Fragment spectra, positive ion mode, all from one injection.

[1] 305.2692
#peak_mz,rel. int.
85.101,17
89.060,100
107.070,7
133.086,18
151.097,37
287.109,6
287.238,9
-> Likely 2-[2-(2-undecoxyethoxy)ethoxy]ethanol, CCCCCCCCCCCOCCOCCOCCO or a close isomer (C17H36O4, [M+H]+). Class: Organooxygen compounds. RT = 6.2 min.
Assigned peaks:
  85.101 = C6H13+
  107.070 = C4H11O3+
  151.097 = C6H15O4+
Candidates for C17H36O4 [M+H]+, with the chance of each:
  0.71 2-[2-(2-undecoxyethoxy)ethoxy]ethanol, CCCCCCCCCCCOCCOCCOCCO
  0.03 2-[2-[2-(8-methyldecoxy)ethoxy]ethoxy]ethanol, CCC(C)CCCCCCCOCCOCCOCCO
  0.26 none of these

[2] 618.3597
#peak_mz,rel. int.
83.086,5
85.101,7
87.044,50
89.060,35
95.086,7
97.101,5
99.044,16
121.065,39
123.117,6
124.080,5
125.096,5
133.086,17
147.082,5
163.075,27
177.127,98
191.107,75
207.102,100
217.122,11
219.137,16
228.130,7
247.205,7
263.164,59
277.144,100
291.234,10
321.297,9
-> Small ions: 123.117 C9H15+, 97.101 C7H13+, 95.086 C7H11+, 89.060 C4H9O2+, 87.044 C4H7O2+, 85.101 C6H13+. Tentative formulas, best first: C27H57NO12P+ (95% of fragment height). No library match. RT = 6.2 min

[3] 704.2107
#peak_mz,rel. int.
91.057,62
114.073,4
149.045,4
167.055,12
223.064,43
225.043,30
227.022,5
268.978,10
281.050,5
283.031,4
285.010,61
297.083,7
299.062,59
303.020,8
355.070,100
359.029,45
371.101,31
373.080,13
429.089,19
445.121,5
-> Reads as siloxane background ion. RT = 6.2 min

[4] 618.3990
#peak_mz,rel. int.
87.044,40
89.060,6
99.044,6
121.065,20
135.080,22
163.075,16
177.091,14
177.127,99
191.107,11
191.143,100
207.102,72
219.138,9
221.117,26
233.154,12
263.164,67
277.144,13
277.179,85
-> Tentatively Cc1cc(CCC(=O)OCCOCCCOCCOC(=O)CCc2cc(C)c(O)c(C(C)(C)C)c2)cc(C(C)(C)C)c1O or a related isomer (C35H52O8, [M+NH4]+). Class: Benzene and substituted derivatives. A better scan would help confirm this. RT = 6.2 min.
Assigned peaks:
  87.044 = C4H7O2+
  99.044 = C5H7O2+
  121.065 = C8H9O+
  135.080 = C9H11O+
  163.075 = C10H11O2+
  177.091 = C11H13O2+
  177.127 = C12H17O+
  191.107 = C12H15O2+
  191.143 = C13H19O+
  207.102 = C12H15O3+
  219.138 = C14H19O2+
  221.117 = C13H17O3+
  233.154 = C15H21O2+
  263.164 = C16H23O3+
  277.144 = C16H21O4+
  277.179 = C17H25O3+

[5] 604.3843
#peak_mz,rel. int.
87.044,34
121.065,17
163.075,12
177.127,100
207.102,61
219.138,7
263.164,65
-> [M+NH4]+ of C34H50O8, probably Cc1cc(CCC(=O)OCCOCCOCCOC(=O)CCc2cc(C)c(O)c(C(C)(C)C)c2)cc(C(C)(C)C)c1O. Class: Benzene and substituted derivatives. RT = 6.3 min.
Assigned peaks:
  87.044 = C4H7O2+
  121.065 = C8H9O+
  163.075 = C10H11O2+
  177.127 = C12H17O+
  207.102 = C12H15O3+
  219.138 = C14H19O2+
  263.164 = C16H23O3+
Candidates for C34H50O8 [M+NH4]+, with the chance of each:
  0.85 Cc1cc(CCC(=O)OCCOCCOCCOC(=O)CCc2cc(C)c(O)c(C(C)(C)C)c2)cc(C(C)(C)C)c1O
  0.15 none of these

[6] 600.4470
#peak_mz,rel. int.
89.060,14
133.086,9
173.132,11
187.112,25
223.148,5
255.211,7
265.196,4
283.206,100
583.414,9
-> Tentative composition C33H62NO8+. RT = 6.3 min.
Assigned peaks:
  173.132 = C13H17+
  187.112 = C13H15O+
  223.148 = C17H19+
  255.211 = C19H27+
  265.196 = C20H25+
  283.206 = C20H27O+

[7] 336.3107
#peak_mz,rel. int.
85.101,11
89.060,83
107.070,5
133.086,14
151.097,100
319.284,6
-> Likely Triethylene Glycol Monododecyl Ether, CCCCCCCCCCCCOCCOCCOCCO or a close isomer (C18H38O4, [M+NH4]+). Class: Organooxygen compounds. RT = 6.3 min.
Assigned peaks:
  85.101 = C6H13+
  107.070 = C4H11O3+
  151.097 = C6H15O4+
  319.284 = C18H39O4+ loss of NH3
Candidates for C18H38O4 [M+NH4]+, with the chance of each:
  0.72 Triethylene Glycol Monododecyl Ether, CCCCCCCCCCCCOCCOCCOCCO
  0.06 2-[2-[2-(10-methylundecoxy)ethoxy]ethoxy]ethanol, CC(C)CCCCCCCCCOCCOCCOCCO
  0.05 2-[2-[2-(3-methylundecoxy)ethoxy]ethoxy]ethanol, CCCCCCCCC(C)CCOCCOCCOCCO
  0.04 2-[2-[2-(9-methylundecoxy)ethoxy]ethoxy]ethanol, CCC(C)CCCCCCCCOCCOCCOCCO
  0.03 2-[2-[2-(5-methylundecoxy)ethoxy]ethoxy]ethanol, CCCCCCC(C)CCCCOCCOCCOCCO
  0.10 none of these

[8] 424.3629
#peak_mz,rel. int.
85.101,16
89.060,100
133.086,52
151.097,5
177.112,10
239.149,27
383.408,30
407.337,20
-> Likely Laureth-5, CCCCCCCCCCCCOCCOCCOCCOCCOCCO or a close isomer (C22H46O6, [M+NH4]+). Class: Organooxygen compounds. RT = 6.3 min.
Assigned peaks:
  85.101 = C6H13+
  151.097 = C6H15O4+
  239.149 = C10H23O6+
  407.337 = C22H47O6+ loss of NH3
Candidates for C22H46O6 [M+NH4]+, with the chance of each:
  0.81 Laureth-5, CCCCCCCCCCCCOCCOCCOCCOCCOCCO
  0.19 none of these

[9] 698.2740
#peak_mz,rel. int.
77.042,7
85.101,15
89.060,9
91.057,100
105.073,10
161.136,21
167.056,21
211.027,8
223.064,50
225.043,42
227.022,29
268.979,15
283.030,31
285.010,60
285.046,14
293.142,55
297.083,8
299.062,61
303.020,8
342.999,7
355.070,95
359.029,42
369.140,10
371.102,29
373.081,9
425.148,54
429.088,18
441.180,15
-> Reads as siloxane background ion. RT = 6.3 min

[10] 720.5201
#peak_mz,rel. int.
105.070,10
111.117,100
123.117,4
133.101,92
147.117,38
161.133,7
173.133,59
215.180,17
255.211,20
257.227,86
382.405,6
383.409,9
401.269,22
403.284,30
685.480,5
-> C45H70NO6+; most likely C45H66O6 as [M+NH4]+. No structure assigned. A better scan would help confirm this. RT = 6.3 min.
Assigned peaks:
  105.070 = C8H9+
  111.117 = C8H15+
  123.117 = C9H15+
  147.117 = C11H15+
  161.133 = C12H17+
  173.133 = C13H17+
  215.180 = C16H23+
  255.211 = C19H27+
  257.227 = C19H29+
  382.405 = C25H52NO+
  401.269 = C25H37O4+
  403.284 = C25H39O4+
  685.480 = C45H65O5+ loss of H2O + NH3

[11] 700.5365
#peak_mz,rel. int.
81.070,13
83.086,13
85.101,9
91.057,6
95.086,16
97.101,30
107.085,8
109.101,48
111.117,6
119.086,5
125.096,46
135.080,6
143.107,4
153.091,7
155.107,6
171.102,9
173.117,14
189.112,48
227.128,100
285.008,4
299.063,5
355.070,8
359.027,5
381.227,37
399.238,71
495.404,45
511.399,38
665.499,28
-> Tentative composition C39H74NO9+. RT = 6.3 min.
Assigned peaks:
  81.070 = C6H9+
  83.086 = C6H11+
  85.101 = C6H13+
  95.086 = C7H11+
  97.101 = C7H13+
  107.085 = C8H11+
  109.101 = C8H13+
  111.117 = C8H15+
  119.086 = C9H11+
  125.096 = C8H13O+
  135.080 = C9H11O+
  143.107 = C8H15O2+
  153.091 = C9H13O2+
  155.107 = C9H15O2+
  171.102 = C9H15O3+
  173.117 = C9H17O3+
  189.112 = C9H17O4+
  227.128 = C12H19O4+
  381.227 = C21H33O6+
  399.238 = C21H35O7+
  495.404 = C30H55O5+
  511.399 = C30H55O6+
  665.499 = C39H69O8+ loss of H2O + NH3

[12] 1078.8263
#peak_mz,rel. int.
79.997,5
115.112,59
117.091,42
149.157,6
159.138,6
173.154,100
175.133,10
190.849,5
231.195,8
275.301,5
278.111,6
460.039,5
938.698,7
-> Small ions: 159.138 C9H19O2+, 115.112 C7H15O+. No formula scored well. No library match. RT = 6.3 min

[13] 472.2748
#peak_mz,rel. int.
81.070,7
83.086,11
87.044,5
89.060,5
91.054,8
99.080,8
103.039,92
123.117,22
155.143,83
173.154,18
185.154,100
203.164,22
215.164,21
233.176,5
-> C20H42NO11+; most likely C20H38O11 as [M+NH4]+. No structure assigned. RT = 6.4 min.
Assigned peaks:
  81.070 = C6H9+
  83.086 = C6H11+
  87.044 = C4H7O2+
  89.060 = C4H9O2+
  91.054 = C7H7+
  99.080 = C6H11O+
  103.039 = C4H7O3+
  123.117 = C9H15+
  155.143 = C10H19O+
  173.154 = C10H21O2+
  185.154 = C11H21O2+
  203.164 = C11H23O3+
  215.164 = C12H23O3+
  233.176 = C12H25O4+

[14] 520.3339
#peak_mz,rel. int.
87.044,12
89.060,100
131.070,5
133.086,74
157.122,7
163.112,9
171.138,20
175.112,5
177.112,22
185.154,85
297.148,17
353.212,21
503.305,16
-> [M+NH4]+ of C22H46O12, probably undecaethylene glycol, OCCOCCOCCOCCOCCOCCOCCOCCOCCOCCOCCO. RT = 6.4 min.
Assigned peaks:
  87.044 = C4H7O2+
  89.060 = C4H9O2+
  131.070 = C6H11O3+
  157.122 = C9H17O2+
  163.112 = C11H15O+
  171.138 = C10H19O2+
  175.112 = C12H15O+
  177.112 = C8H17O4+
  185.154 = C11H21O2+
  503.305 = C22H47O12+ loss of NH3
Candidates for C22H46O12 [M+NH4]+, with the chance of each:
  0.76 undecaethylene glycol, OCCOCCOCCOCCOCCOCCOCCOCCOCCOCCOCCO
  0.24 none of these

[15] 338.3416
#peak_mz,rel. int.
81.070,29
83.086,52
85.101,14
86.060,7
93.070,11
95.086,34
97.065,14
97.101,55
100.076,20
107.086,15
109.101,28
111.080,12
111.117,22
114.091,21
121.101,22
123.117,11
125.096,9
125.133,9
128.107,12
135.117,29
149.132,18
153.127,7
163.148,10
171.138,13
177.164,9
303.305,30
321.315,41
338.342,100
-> C22H44NO+; most likely C22H43NO as [M+H]+. No structure assigned. Class: Fatty Acyls. RT = 6.4 min.
Assigned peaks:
  81.070 = C6H9+
  83.086 = C6H11+
  85.101 = C6H13+
  86.060 = C4H8NO+
  93.070 = C7H9+
  95.086 = C7H11+
  97.065 = C6H9O+
  97.101 = C7H13+
  100.076 = C5H10NO+
  107.086 = C8H11+
  109.101 = C8H13+
  111.080 = C7H11O+
  111.117 = C8H15+
  114.091 = C6H12NO+
  121.101 = C9H13+
  123.117 = C9H15+
  125.096 = C8H13O+
  125.133 = C9H17+
  128.107 = C7H14NO+
  135.117 = C10H15+
  149.132 = C11H17+
  153.127 = C10H17O+
  163.148 = C12H19+
  177.164 = C13H21+
  303.305 = C22H39+ loss of H2O + NH3
  321.315 = C22H41O+ loss of NH3
  338.342 = C22H44NO+ precursor

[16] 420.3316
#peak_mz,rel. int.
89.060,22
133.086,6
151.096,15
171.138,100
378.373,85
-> Small ions: 171.138 C10H19O2+, 89.060 C4H9O2+. No formula scored well. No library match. RT = 6.4 min

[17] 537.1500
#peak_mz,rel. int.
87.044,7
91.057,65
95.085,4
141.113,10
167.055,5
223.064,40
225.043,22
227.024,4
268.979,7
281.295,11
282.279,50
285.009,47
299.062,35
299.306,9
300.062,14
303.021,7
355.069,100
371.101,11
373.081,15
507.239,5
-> Reads as siloxane background ion. RT = 6.4 min

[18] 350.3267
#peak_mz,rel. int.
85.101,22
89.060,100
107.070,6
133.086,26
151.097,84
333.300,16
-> Tentatively 2-[2-(2-tridecoxyethoxy)ethoxy]ethanol, CCCCCCCCCCCCCOCCOCCOCCO or a related isomer (C19H40O4, [M+NH4]+). Class: Organooxygen compounds. RT = 6.5 min.
Assigned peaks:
  85.101 = C6H13+
  107.070 = C4H11O3+
  151.097 = C6H15O4+
  333.300 = C19H41O4+ loss of NH3
Candidates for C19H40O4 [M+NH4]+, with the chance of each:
  0.56 2-[2-(2-tridecoxyethoxy)ethoxy]ethanol, CCCCCCCCCCCCCOCCOCCOCCO
  0.07 2-[2-[2-(11-methyldodecoxy)ethoxy]ethoxy]ethanol, CC(C)CCCCCCCCCCOCCOCCOCCO
  0.37 none of these

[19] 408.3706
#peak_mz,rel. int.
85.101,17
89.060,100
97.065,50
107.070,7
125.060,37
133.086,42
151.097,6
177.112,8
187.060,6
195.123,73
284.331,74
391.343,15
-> Mass differences fit NH3 to 391.343. Small ions: 125.060 C7H9O2+, 107.070 C4H11O3+, 97.065 C6H9O+, 89.060 C4H9O2+, 85.101 C6H13+. No formula scored well. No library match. RT = 6.6 min

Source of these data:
MS platform: Q Exactive
Method: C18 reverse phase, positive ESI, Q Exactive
Run type: blank
Dataset: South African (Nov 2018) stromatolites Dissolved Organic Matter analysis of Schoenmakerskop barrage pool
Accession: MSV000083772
